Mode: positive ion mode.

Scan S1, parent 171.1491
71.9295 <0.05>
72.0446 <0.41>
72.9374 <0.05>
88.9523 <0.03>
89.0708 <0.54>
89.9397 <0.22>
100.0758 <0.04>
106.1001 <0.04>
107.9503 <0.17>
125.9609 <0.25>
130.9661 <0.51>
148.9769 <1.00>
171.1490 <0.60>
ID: Tentative composition C9H19N2O+. Much of the strong signal is not assigned to this ion. Retention time: 1.2 min.

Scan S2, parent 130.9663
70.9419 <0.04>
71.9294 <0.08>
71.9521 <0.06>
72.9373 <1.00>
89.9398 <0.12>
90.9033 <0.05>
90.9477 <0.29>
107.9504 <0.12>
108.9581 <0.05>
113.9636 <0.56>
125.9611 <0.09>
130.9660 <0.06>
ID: Likely inorganic or metal-containing ion. Estimated probability 0.80. Retention time: 1.2 min.

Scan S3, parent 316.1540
101.0600 <0.12> <C5H9O2+>
114.0659 <0.11>
216.1019 <0.17> <C13H14NO2+>
316.1541 <1.00> <C18H22NO4+ precursor>
ID: Ion formula C18H22NO4+; adduct and structure open. A better scan would help confirm this. Estimated probability 0.96. Retention time: 1.3 min.

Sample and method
Source: Rattus
Instrument: Q Exactive
Preparation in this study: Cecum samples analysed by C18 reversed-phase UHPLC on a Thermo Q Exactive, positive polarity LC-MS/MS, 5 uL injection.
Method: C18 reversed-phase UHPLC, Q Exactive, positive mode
Material: cecum
Study: SEED - Rat Cecum
Repository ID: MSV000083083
